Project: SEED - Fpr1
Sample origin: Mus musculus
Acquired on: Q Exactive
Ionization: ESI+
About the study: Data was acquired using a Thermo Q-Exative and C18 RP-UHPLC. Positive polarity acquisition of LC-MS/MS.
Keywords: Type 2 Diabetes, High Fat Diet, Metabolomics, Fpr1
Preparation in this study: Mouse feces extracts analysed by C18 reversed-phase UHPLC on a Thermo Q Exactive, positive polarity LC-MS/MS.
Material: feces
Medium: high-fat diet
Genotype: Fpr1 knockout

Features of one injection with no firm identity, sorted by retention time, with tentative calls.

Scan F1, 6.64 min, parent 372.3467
mass_to_charge 67.0545, h 27, ion C5H7+
mass_to_charge 81.0700, h 91, ion C6H9+
mass_to_charge 83.0857, h 32, ion C6H11+
mass_to_charge 90.9768, h 35
mass_to_charge 93.0698, h 46, ion C7H9+
mass_to_charge 95.0855, h 100, ion C7H11+
mass_to_charge 105.0699, h 30, ion C8H9+
mass_to_charge 107.0854, h 80, ion C8H11+
mass_to_charge 109.1012, h 82, ion C8H13+
mass_to_charge 115.0754, h 38, ion C6H11O2+
mass_to_charge 119.0853, h 50, ion C9H11+
mass_to_charge 121.1012, h 76, ion C9H13+
mass_to_charge 123.1167, h 24, ion C9H15+
mass_to_charge 133.1011, h 58, ion C10H13+
mass_to_charge 135.1167, h 85, ion C10H15+
mass_to_charge 147.1170, h 64, ion C11H15+
mass_to_charge 149.1324, h 64, ion C11H17+
mass_to_charge 159.1169, h 33, ion C12H15+
mass_to_charge 161.1325, h 68, ion C12H17+
mass_to_charge 175.1481, h 52, ion C13H19+
mass_to_charge 185.1327, h 25
mass_to_charge 187.1477, h 25, ion C14H19+
mass_to_charge 189.1636, h 26, ion C14H21+
mass_to_charge 201.1635, h 38, ion C15H21+
mass_to_charge 203.1797, h 28, ion C15H23+
mass_to_charge 211.1486, h 30
mass_to_charge 215.1792, h 61
mass_to_charge 216.1828, h 24
mass_to_charge 229.1945, h 30
mass_to_charge 235.1688, h 31
mass_to_charge 261.1844, h 38
mass_to_charge 275.2000, h 24
mass_to_charge 283.2620, h 73, ion C18H35O2+ (C4H11NO lost)
mass_to_charge 289.2162, h 25
mass_to_charge 321.2572, h 41
mass_to_charge 339.2689, h 26
What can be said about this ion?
The ion is C22H46NO3+. This scan alone may not settle the call.
Chance of each structure for C22H42O3 [M+NH4]+: 6-heptadecyl-4-hydroxyoxan-2-one, CCCCCCCCCCCCCCCCCC1CC(O)CC(=O)O1: 0.09; other: 0.91

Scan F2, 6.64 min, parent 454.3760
mass_to_charge 57.0703, h 22, ion C4H9+
mass_to_charge 59.0496, h 14, ion C3H7O+
mass_to_charge 69.0702, h 9, ion C5H9+
mass_to_charge 71.0858, h 21, ion C5H11+
mass_to_charge 74.0060, h 13
mass_to_charge 76.0019, h 6
mass_to_charge 81.0699, h 15, ion C6H9+
mass_to_charge 85.1012, h 23, ion C6H13+
mass_to_charge 89.0597, h 100, ion C4H9O2+
mass_to_charge 95.0855, h 10, ion C7H11+
mass_to_charge 97.1012, h 5, ion C7H13+
mass_to_charge 107.0856, h 6, ion C8H11+
mass_to_charge 109.1012, h 8, ion C8H13+
mass_to_charge 110.1046, h 3
mass_to_charge 120.0113, h 7
mass_to_charge 120.9956, h 6
mass_to_charge 121.1008, h 5, ion C9H13+
mass_to_charge 123.1166, h 6, ion C9H15+
mass_to_charge 133.0858, h 45, ion C6H13O3+
mass_to_charge 138.0219, h 6
mass_to_charge 162.0219, h 43
mass_to_charge 163.0249, h 12
mass_to_charge 164.0173, h 19
mass_to_charge 177.1116, h 12, ion C8H17O4+
mass_to_charge 243.2315, h 7, ion C15H31O2+
mass_to_charge 283.1743, h 14, ion C12H27O7+
mass_to_charge 437.3452, h 11
mass_to_charge 447.3468, h 7
Best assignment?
[M+NH4]+ of C23H48O7; a weak lead is CCCCCCCCCCCOCCOCCOCCOCCOCCOCCO or something close to it.
Chance of each structure for C23H48O7 [M+NH4]+: CCCCCCCCCCCOCCOCCOCCOCCOCCOCCO: 0.61; other: 0.39

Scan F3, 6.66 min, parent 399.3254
mass_to_charge 55.0547, h 25, ion C4H7+
mass_to_charge 57.0703, h 40, ion C4H9+
mass_to_charge 69.0701, h 10, ion C5H9+
mass_to_charge 81.0700, h 42, ion C6H9+
mass_to_charge 83.0857, h 25, ion C6H11+
mass_to_charge 93.0698, h 16, ion C7H9+
mass_to_charge 95.0856, h 44, ion C7H11+
mass_to_charge 97.1008, h 20, ion C7H13+
mass_to_charge 98.9839, h 6
mass_to_charge 101.0962, h 35, ion C6H13O+
mass_to_charge 105.0699, h 12, ion C8H9+
mass_to_charge 107.0855, h 30, ion C8H11+
mass_to_charge 109.1011, h 33, ion C8H13+
mass_to_charge 119.0857, h 21, ion C9H11+
mass_to_charge 121.1011, h 25, ion C9H13+
mass_to_charge 123.1167, h 12, ion C9H15+
mass_to_charge 133.1010, h 21, ion C10H13+
mass_to_charge 135.1170, h 39, ion C10H15+
mass_to_charge 147.1168, h 37, ion C11H15+
mass_to_charge 149.1328, h 22, ion C11H17+
mass_to_charge 161.1323, h 40, ion C12H17+
mass_to_charge 163.1480, h 11, ion C12H19+
mass_to_charge 175.1483, h 21, ion C13H19+
mass_to_charge 189.1632, h 19, ion C14H21+
mass_to_charge 199.0729, h 50
mass_to_charge 201.1633, h 17, ion C15H21+
mass_to_charge 203.1794, h 22, ion C15H23+
mass_to_charge 215.1791, h 35, ion C16H23+
mass_to_charge 229.1943, h 17, ion C17H25+
mass_to_charge 243.2104, h 17, ion C18H27+
mass_to_charge 257.2275, h 21
mass_to_charge 263.1997, h 14, ion C17H27O2+
mass_to_charge 289.2154, h 11, ion C19H29O2+
mass_to_charge 299.1604, h 15
mass_to_charge 317.2472, h 13, ion C21H33O2+ (C6H10 lost)
mass_to_charge 399.3256, h 100, ion precursor
Which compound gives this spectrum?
The ion is C27H43O2+. Class: Steroids and steroid derivatives.
Chance of each structure: 3-hydroxy-5-cholestenoic acid, CC(CCCC(C)C1CCC2C3CC=C4CC(O)CCC4(C)C3CCC12C)C(=O)O as [M+H-H2O]+: 0.10; 3beta,7beta-Dihydroxy-5beta-cholestan-26-oic acid, CC(CCCC(C)C1CCC2C3C(O)CC4CC(O)CCC4(C)C3CCC12C)C(=O)O as [M+H-2H2O]+: 0.04; other: 0.86
